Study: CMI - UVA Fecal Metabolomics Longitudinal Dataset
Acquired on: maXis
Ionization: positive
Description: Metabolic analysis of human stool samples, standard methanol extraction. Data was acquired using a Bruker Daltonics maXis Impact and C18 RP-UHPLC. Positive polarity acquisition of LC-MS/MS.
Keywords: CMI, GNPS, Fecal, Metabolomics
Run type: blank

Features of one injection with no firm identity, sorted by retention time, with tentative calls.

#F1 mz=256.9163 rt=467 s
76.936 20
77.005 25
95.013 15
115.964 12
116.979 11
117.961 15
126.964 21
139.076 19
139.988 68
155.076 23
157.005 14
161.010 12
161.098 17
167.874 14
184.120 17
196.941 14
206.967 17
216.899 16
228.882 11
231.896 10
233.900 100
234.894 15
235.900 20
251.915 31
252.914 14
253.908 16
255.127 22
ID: Formula: undetermined. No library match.

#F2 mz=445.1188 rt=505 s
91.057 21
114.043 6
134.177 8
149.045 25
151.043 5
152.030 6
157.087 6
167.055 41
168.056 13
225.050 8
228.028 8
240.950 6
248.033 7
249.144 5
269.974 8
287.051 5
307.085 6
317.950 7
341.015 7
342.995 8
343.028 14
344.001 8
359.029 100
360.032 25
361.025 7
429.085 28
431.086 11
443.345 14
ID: Tentative composition C20H26KN2O5S+.

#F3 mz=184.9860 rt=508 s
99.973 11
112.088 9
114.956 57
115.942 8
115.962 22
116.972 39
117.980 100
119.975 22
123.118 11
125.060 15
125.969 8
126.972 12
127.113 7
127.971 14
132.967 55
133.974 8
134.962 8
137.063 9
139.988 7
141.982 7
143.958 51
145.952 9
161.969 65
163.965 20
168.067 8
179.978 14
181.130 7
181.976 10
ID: Likely inorganic or metal-containing ion. Estimated probability 0.80.

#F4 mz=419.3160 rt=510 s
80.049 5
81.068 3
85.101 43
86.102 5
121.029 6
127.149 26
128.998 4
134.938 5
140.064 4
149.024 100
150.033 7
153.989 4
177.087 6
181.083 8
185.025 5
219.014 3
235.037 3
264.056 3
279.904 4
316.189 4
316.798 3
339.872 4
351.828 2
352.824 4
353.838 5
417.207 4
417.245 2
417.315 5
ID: Likely formula C26H42O4 ([M+H]+, ion C26H43O4+).

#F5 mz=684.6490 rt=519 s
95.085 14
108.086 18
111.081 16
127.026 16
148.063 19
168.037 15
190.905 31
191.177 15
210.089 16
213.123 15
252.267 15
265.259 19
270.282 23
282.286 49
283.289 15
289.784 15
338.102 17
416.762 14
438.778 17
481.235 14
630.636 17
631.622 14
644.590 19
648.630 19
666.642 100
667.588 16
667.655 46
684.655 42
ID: A weak lead: Cer 42:0;O4, C42H85NO5, [M+H]+. Much of the strong signal is not assigned to this ion.

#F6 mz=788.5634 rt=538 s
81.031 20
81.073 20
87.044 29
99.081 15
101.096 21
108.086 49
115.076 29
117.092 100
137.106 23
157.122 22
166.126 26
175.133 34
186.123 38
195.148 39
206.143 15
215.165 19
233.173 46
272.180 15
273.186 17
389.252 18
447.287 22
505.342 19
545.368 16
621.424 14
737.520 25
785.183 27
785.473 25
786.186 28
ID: Low-mass fragments fit 117.092 C6H13O2+, 115.076 C6H11O2+, 101.096 C6H13O+, 87.044 C4H7O2+. Formula: undetermined. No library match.

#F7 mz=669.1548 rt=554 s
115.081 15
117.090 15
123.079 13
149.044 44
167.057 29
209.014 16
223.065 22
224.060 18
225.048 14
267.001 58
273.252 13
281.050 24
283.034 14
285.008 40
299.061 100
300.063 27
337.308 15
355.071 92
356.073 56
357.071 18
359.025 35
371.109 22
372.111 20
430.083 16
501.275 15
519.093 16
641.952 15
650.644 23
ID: Formula: undetermined. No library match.

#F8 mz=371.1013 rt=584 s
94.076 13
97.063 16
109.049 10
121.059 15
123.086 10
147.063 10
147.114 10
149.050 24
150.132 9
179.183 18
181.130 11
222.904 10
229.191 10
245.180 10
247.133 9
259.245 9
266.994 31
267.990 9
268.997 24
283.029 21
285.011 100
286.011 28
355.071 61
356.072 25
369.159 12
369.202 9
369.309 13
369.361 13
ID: Low-mass fragments fit 109.049 C3H9O4+. Formula: undetermined. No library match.
